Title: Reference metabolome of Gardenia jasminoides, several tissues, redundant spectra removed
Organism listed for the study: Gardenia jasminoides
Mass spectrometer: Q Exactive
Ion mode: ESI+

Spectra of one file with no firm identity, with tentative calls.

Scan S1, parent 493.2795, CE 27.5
55.055, 17 <C4H7+>;
67.055, 21 <C5H7+>;
79.055, 25 <C6H7+>;
81.034, 39 <C5H5O+>;
81.071, 24 <C6H9+>;
85.029, 18 <C4H5O2+>;
91.055, 24 <C7H7+>;
93.070, 22 <C7H9+>;
95.050, 20 <C6H7O+>;
105.070, 18 <C8H9+>;
163.112, 19 <C11H15O+>;
193.123, 34 <C12H17O2+>;
211.133, 45 <C12H19O3+>;
493.280, 100 <C27H41O8+ precursor>
Result: Best ion formula, uncertain: C27H41O8+. Confidence 0.81.

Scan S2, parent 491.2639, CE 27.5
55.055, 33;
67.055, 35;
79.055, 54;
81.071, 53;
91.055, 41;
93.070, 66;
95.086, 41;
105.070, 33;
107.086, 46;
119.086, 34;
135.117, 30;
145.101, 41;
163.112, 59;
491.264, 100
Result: Low-mass fragments fit 163.112 C11H15O+, 145.101 C11H13+, 135.117 C10H15+, 119.086 C9H11+, 107.086 C8H11+, 105.070 C8H9+, 95.086 C7H11+, 93.070 C7H9+, 91.055 C7H7+. Formula: undetermined. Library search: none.

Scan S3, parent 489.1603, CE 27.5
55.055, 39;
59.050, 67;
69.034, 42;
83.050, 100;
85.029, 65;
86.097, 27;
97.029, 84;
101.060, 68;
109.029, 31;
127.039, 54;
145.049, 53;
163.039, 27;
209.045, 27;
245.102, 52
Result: Low-mass fragments fit 127.039 C6H7O3+, 109.029 C6H5O2+, 101.060 C5H9O2+, 97.029 C5H5O2+, 86.097 C5H12N+, 85.029 C4H5O2+, 83.050 C5H7O+. Formula: undetermined. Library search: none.

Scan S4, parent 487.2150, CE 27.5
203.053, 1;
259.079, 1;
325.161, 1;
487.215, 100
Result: Ion C21H36NaO11+, likely [M+Na]+ of C21H36O11; structure open.

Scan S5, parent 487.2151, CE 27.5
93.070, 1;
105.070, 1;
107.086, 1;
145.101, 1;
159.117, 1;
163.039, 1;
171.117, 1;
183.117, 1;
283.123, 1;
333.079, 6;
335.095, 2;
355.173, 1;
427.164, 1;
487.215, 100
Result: Mass differences fit C5H8O4 to 355.173. Low-mass fragments fit 171.117 C13H15+, 159.117 C12H15+, 145.101 C11H13+, 107.086 C8H11+, 105.070 C8H9+, 93.070 C7H9+. Formula: undetermined. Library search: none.

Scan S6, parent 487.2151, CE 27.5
81.070, 1 <C6H9+>;
91.055, 1 <C7H7+>;
93.070, 1 <C7H9+>;
105.070, 1 <C8H9+>;
119.050, 1 <C8H7O+>;
133.065, 2 <C9H9O+>;
147.044, 7 <C9H7O2+>;
161.060, 2 <C10H9O2+>;
179.070, 2 <C10H11O3+>;
260.100, 1;
333.079, 2;
335.095, 4 <C11H20NaO10+>;
355.171, 1;
487.215, 100 <C21H36NaO11+ precursor>
Result: Best ion formula, uncertain: C21H36NaO11+. This spectrum alone may not be enough to confirm it. Confidence 0.75.

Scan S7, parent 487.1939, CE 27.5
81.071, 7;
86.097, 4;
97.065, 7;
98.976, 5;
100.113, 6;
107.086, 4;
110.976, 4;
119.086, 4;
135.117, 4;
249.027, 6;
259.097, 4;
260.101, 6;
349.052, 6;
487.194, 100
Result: Low-mass fragments fit 135.117 C10H15+, 119.086 C9H11+, 107.086 C8H11+, 100.113 C6H14N+, 97.065 C6H9O+, 86.097 C5H12N+. Formula: undetermined. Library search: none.

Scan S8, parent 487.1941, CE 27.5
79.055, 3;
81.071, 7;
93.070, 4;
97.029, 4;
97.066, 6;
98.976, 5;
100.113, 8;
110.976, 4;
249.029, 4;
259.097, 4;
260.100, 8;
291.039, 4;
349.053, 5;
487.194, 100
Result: Low-mass fragments fit 100.113 C6H14N+, 97.029 C5H5O2+, 93.070 C7H9+. Formula: undetermined. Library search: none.

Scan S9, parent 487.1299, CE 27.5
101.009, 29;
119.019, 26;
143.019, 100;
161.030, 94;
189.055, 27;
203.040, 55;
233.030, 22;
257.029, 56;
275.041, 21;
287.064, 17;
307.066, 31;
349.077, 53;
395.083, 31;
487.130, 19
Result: Mass differences fit C6H12O6 to 307.066. Formula: undetermined. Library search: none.

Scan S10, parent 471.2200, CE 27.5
81.070, 1 <C6H9+>;
85.029, 1 <C4H5O2+>;
97.065, 1 <C6H9O+>;
163.039, 1 <C9H7O3+>;
203.053, 1 <C6H12NaO6+>;
259.078, 1 <C9H16NaO7+>;
309.167, 2 <C15H26NaO5+>;
333.080, 1 <C11H18NaO10+>;
335.095, 1;
471.220, 100 <C21H36NaO10+ precursor>
Result: Best ion formula, uncertain: C21H36NaO10+. Confidence 0.85.

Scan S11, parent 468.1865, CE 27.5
95.050, 14 <C6H7O+>;
97.065, 19 <C6H9O+>;
160.052, 8;
161.060, 23 <C10H9O2+>;
163.039, 30 <C9H7O3+>;
173.060, 6 <C11H9O2+>;
189.091, 34 <C12H13O2+>;
195.081, 5 <C14H11O+>;
213.091, 8 <C14H13O2+>;
215.070, 43 <C13H11O3+>;
217.086, 8 <C13H13O3+>;
231.102, 5 <C14H15O3+>;
259.097, 100 <C15H15O4+>;
277.107, 11 <C15H17O5+>
Result: Best ion formula, uncertain: C22H30NO10+. Confidence 0.83.

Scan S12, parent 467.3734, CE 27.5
55.055, 10 <C4H7+>;
57.071, 29 <C4H9+>;
67.055, 80 <C5H7+>;
69.071, 8 <C5H9+>;
71.086, 21 <C5H11+>;
81.071, 23 <C6H9+>;
83.086, 14 <C6H11+>;
85.102, 12 <C6H13+>;
91.055, 5 <C7H7+>;
95.086, 21 <C7H11+>;
109.102, 61 <C8H13+>;
173.117, 18 <C9H17O3+>;
239.237, 7 <C16H31O+>;
467.374, 100 <C28H51O5+ precursor>
Result: Best ion formula, uncertain: C28H51O5+. Confidence 0.81.

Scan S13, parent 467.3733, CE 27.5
55.055, 10 <C4H7+>;
57.071, 30 <C4H9+>;
67.055, 92 <C5H7+>;
69.071, 10 <C5H9+>;
71.086, 22 <C5H11+>;
81.071, 31 <C6H9+>;
83.086, 12 <C6H11+>;
85.102, 16 <C6H13+>;
91.055, 7 <C7H7+>;
95.086, 23 <C7H11+>;
109.102, 70 <C8H13+>;
173.117, 26 <C9H17O3+>;
339.121, 8;
467.373, 100 <C28H51O5+ precursor>
Result: Best ion formula, uncertain: C28H51O5+. Confidence 0.81.

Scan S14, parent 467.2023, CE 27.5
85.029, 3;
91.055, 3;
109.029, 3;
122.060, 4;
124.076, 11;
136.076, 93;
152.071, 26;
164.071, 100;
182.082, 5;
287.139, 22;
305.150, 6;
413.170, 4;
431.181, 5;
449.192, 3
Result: Mass differences fit C6H12O6 to 287.139. Tentative formulas, best first: C22H31N2O9+ (score 0.73, explains 86%). If right, neutral C22H30N2O9, [M+H]+. Assuming C22H31N2O9+: assigned ions: 305.150 C16H21N2O4+, 287.139 C16H19N2O3+, 182.082 C9H12NO3+, 164.071 C9H10NO2+, 152.071 C8H10NO2+, 136.076 C8H10NO+, 124.076 C7H10NO+. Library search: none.

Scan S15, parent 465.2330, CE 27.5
79.055, 15 <C6H7+>;
81.034, 62 <C5H5O+>;
81.071, 17 <C6H9+>;
83.086, 21 <C6H11+>;
85.029, 18 <C4H5O2+>;
91.055, 22 <C7H7+>;
95.050, 22 <C6H7O+>;
105.070, 16 <C8H9+>;
175.112, 14 <C12H15O+>;
193.122, 70 <C12H17O2+>;
211.133, 66 <C12H19O3+>;
267.159, 28 <C15H23O4+>;
285.170, 100 <C15H25O5+>;
303.050, 23
Result: Ion C21H37O11+, likely [M+H]+ of C21H36O11; structure open. Confidence 0.85.
